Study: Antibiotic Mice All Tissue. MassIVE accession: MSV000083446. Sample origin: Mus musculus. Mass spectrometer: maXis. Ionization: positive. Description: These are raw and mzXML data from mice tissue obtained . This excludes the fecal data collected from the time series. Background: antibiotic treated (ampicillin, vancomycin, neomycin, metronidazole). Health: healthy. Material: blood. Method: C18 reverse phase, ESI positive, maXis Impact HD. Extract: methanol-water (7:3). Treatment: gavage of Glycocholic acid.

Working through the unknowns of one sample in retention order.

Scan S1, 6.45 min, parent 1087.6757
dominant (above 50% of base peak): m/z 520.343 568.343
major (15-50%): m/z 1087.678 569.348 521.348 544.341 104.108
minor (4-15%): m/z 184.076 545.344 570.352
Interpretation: Tentative composition C56H101N2O14P2+. This scan alone may not settle the call. Some main peaks are unassigned, so the spectrum may be mixed.

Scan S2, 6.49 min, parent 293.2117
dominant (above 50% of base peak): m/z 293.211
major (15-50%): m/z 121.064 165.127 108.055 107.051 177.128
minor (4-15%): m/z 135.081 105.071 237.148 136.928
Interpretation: Tentative composition C18H29O3+.

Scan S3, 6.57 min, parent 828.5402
dominant (above 50% of base peak): m/z 518.323 [C26H49NO7P+]
major (15-50%): m/z 459.248 [C23H40O7P+] 184.072 519.322 [C30H48O5P+]
minor (4-15%): m/z 146.981 313.276 520.323 460.261 518.240
trace (below 4%): m/z 183.147
Interpretation: Ion C44H79NO11P+, likely [M+H]+ of C44H78NO11P; structure open. This scan alone may not settle the call. Confidence 0.71.
Candidates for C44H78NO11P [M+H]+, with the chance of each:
- CCCCCC=CCC1C(=CC2OC2CCCC(=O)OC(COC(=O)CCCCCCCCCCCCCCC)COP(=O)([O-])OCC[N+](C)(C)C)C(=O)CC1O 25%
- something else 75%

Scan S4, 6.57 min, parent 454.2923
dominant (above 50% of base peak): m/z 313.275 [C19H37O3+]
major (15-50%): m/z 282.282 314.278 98.985 [H4O4P+]
minor (4-15%): m/z 313.241 283.280 124.020 155.010 [C3H8O5P+] 173.020 [C3H10O6P+] 184.073
Interpretation: Composition C21H45NO7P+; not identified further. Likely class: Glycerophospholipids. This scan alone may not settle the call. Confidence 0.97.

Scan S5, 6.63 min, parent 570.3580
dominant (above 50% of base peak): m/z 184.074
minor (4-15%): m/z 387.290 [C25H39O3+] 104.107 [C5H14NO+] 86.097 [C5H12N+] 133.104 187.148 [C14H19+] 106.049 [C3H8NO3+] 173.023 185.079 98.984 [H4O4P+]
Interpretation: Tentative composition C30H53NO7P+. Likely class: Glycerophospholipids. Confidence 0.56.

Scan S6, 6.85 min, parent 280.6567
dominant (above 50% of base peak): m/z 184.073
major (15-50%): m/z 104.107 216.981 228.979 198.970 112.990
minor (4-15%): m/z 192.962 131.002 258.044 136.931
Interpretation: No confident match or formula.

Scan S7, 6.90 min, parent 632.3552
dominant (above 50% of base peak): m/z 184.074
major (15-50%): m/z 449.292 573.281 [C28H46O10P+ loss of C3H9N]
minor (4-15%): m/z 574.295 176.085 86.098 108.071 532.342 [C27H51NO7P+] 575.296 104.109
Interpretation: Tentative composition C31H55NO10P+.

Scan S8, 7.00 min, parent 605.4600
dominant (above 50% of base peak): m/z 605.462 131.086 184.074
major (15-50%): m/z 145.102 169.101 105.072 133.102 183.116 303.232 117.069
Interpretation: Fragments with one fitting formula: 145.102 C11H13+, 133.102 C10H13+, 131.086 C10H11+, 117.069 C9H9+.

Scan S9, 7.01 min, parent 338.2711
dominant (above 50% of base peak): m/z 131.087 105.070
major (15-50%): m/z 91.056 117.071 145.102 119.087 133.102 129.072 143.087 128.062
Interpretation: Fragments with one fitting formula: 133.102 C10H13+, 105.070 C8H9+.

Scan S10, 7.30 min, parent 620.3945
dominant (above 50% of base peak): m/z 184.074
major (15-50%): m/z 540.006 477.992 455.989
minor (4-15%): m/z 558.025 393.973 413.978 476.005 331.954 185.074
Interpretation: Tentative composition C31H59NO9P+.

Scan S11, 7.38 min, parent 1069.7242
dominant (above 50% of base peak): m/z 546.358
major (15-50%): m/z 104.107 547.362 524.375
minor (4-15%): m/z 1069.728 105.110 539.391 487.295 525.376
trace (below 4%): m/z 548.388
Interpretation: Composition C52H108N2NaO14P2+; not identified further. Some main peaks are unassigned, so the spectrum may be mixed.

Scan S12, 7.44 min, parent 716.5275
dominant (above 50% of base peak): m/z 184.073
major (15-50%): m/z 575.507 [C37H67O4+] 577.525
minor (4-15%): m/z 439.342 [C26H47O5+] 576.511 [C33H71NO4P+] 86.098 123.120 440.339 [C25H46NO5+] 439.291 263.237 [C18H31O+]
Interpretation: Tentative composition C39H75NO8P+. This scan alone may not settle the call. Confidence 0.81.

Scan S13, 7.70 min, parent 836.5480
dominant (above 50% of base peak): m/z 184.074
minor (4-15%): m/z 341.315 650.528 [C39H73NO4P+] 649.518 651.516 [C39H71O7+] 86.096 [C5H12N+] 502.326 [C26H49NO6P+] 186.073 233.115 780.562
Interpretation: Tentative composition C46H79NO10P+. This scan alone may not settle the call. Confidence 0.74.

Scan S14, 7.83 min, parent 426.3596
dominant (above 50% of base peak): m/z 85.029 [C4H5O2+]
major (15-50%): m/z 426.356 [C25H48NO4+ (precursor)] 144.101 [C7H14NO2+]
minor (4-15%): m/z 95.086 [C7H11+] 121.101 [C9H13+] 229.074 265.256 135.120
trace (below 4%): m/z 184.081 191.181
Interpretation: Composition C25H48NO4+; not identified further. This scan alone may not settle the call. Confidence 0.96.

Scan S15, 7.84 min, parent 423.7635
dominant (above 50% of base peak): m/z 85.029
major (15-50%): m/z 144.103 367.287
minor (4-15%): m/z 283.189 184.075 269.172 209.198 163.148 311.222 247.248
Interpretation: Fragments with one fitting formula: 163.148 C12H19+, 85.029 C4H5O2+.

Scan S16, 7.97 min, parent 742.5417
dominant (above 50% of base peak): m/z 184.075 601.518 [C39H69O4+]
major (15-50%): m/z 602.528 [C35H73NO4P+] 603.534
minor (4-15%): m/z 265.260 123.117 [C9H15+] 263.240 604.522 79.058 265.238
Interpretation: Tentative composition C41H77NO8P+. Likely class: Glycerophospholipids. Confidence 0.80.

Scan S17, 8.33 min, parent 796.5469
dominant (above 50% of base peak): m/z 184.074
major (15-50%): m/z 613.486
minor (4-15%): m/z 737.471 [C39H71NaO9P+ loss of C3H9N] 738.480 611.470 [C39H63O5+] 614.493 146.983 [C4H4O4P+]
trace (below 4%): m/z 162.960 794.551 615.498
Interpretation: Tentative composition C42H80NNaO9P+. Confidence 0.64.

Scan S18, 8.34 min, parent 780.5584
dominant (above 50% of base peak): m/z 184.073
major (15-50%): m/z 146.982 [C2H5NaO4P+]
minor (4-15%): m/z 597.487 780.554 [C42H80NNaO8P+ (precursor)] 721.481 [C39H71NaO8P+ loss of C3H9N] 598.491 575.507 185.076
trace (below 4%): m/z 722.483 86.098
Interpretation: Tentative composition C42H80NNaO8P+. Likely class: Glycerophospholipids. Confidence 0.62.

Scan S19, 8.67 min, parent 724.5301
dominant (above 50% of base peak): m/z 184.075 361.275
minor (4-15%): m/z 364.262 279.276 184.042 269.232 199.146 [C15H19+] 203.178 [C15H23+] 362.275 584.514 [C35H71NO3P+]
Interpretation: Tentative composition C41H75NO7P+.

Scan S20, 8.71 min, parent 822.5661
dominant (above 50% of base peak): m/z 184.074
minor (4-15%): m/z 185.078 639.496 763.500 822.576 765.505 [C43H74O9P+ loss of C3H7N] 637.481
trace (below 4%): m/z 642.519 643.451 764.494
Interpretation: Ion C46H81NO9P+, likely [M+H]+ of C46H80NO9P; structure open. Confidence 0.76.

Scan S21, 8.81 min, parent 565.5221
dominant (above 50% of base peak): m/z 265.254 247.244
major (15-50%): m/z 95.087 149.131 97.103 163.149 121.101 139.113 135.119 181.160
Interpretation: Composition C36H69O4+; not identified further. This scan alone may not settle the call.

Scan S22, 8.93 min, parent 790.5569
dominant (above 50% of base peak): m/z 184.075
major (15-50%): m/z 647.507 648.513 [C39H71NO4P+]
minor (4-15%): m/z 361.277 [C26H35N+•] 203.181 649.518 185.079
trace (below 4%): m/z 651.540 133.102 790.568
Interpretation: Probably PC 34:2;O2, C42H80NO10P, as [M+H]+. Confidence 0.76.

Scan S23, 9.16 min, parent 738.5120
dominant (above 50% of base peak): m/z 597.492 311.262 [C22H33N+•]
major (15-50%): m/z 598.493 [C35H69NO4P+] 312.268 184.074 137.133 [C10H17+] 185.080 [C9H13O4+] 121.100 [C9H13+]
minor (4-15%): m/z 109.101 [C8H13+] 601.528
Interpretation: Composition C41H73NO8P+; not identified further. Likely class: Glycerophospholipids. Confidence 1.00.

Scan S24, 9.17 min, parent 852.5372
dominant (above 50% of base peak): m/z 184.076
major (15-50%): m/z 671.511
minor (4-15%): m/z 385.278 [C28H35N+•] 672.514 203.191 175.148 [C13H19+] 185.074 597.498 [C36H70O4P+] 293.196 [C14H29O6+] 83.047
Interpretation: Probably PC 38:7;O3, C46H78NO11P, as [M+H]+. Confidence 0.73.

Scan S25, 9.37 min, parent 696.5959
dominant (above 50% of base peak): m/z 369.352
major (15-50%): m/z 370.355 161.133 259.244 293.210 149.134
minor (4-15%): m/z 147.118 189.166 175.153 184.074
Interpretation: Fragments with one fitting formula: 161.133 C12H17+.

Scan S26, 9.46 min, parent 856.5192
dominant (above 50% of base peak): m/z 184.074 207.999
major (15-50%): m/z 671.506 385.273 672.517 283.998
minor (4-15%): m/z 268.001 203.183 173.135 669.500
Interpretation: Unassigned.

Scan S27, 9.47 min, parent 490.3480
dominant (above 50% of base peak): m/z 361.194 [C21H30O3P+]
major (15-50%): m/z 305.130 [C17H22O3P+] 362.197 249.068 417.261
trace (below 4%): m/z 473.317 94.076 263.290 306.138
Interpretation: Tentative composition C29H49NO3P+. Confidence 0.52.
Candidates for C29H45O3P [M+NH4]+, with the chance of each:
- CC(C)(C)c1ccc(OP(C)(=O)Oc2ccc(C(C)(C)C)cc2C(C)(C)C)c(C(C)(C)C)c1 24%
- bis(2,4-ditert-butylphenyl) methyl phosphite, COP(Oc1ccc(C(C)(C)C)cc1C(C)(C)C)Oc1ccc(C(C)(C)C)cc1C(C)(C)C 7%
- something else 69%

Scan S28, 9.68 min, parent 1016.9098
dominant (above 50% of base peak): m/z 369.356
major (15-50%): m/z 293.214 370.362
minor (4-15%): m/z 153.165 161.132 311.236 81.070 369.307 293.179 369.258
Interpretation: Fragments with one fitting formula: 161.132 C12H17+, 153.165 C11H21+, 81.070 C6H9+.

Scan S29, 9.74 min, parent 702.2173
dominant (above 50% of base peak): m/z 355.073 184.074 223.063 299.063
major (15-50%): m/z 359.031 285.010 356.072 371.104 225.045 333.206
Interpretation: Reads as siloxane background ion. Confidence 0.95.

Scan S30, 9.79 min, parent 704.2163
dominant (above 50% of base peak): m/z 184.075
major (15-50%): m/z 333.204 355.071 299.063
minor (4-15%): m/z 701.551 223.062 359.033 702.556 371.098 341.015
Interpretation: Reads as siloxane background ion. This scan alone may not settle the call. Confidence 0.81.

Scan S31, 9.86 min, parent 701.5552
dominant (above 50% of base peak): m/z 184.076
major (15-50%): m/z 333.207
minor (4-15%): m/z 355.071 701.546 429.093 369.347 [C22H45N2O2+] 356.068 225.043 299.053 147.120
Interpretation: Probably SM 34:2;O2, C39H77N2O6P, as [M+H]+. Confidence 0.76.

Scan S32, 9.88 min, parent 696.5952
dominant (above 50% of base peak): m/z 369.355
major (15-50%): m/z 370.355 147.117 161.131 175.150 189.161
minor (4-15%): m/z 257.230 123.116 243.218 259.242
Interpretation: Fragments with one fitting formula: 147.117 C11H15+.

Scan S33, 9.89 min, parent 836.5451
dominant (above 50% of base peak): m/z 184.074
major (15-50%): m/z 647.503
minor (4-15%): m/z 651.541 185.078 207.996 361.278 203.180 [C15H23+] 648.508 652.539 649.513
Interpretation: Probably PS 40:6, C46H78NO10P, as [M+H]+. Confidence 0.76.

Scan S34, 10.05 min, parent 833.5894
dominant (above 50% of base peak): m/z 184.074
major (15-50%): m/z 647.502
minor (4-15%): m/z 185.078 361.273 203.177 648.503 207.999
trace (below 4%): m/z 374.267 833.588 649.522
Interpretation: Tentatively the lipid PC 40:7 (C48H82NO8P, [M+H]+). The selected precursor is its M+1 isotope peak. Confidence 0.64.
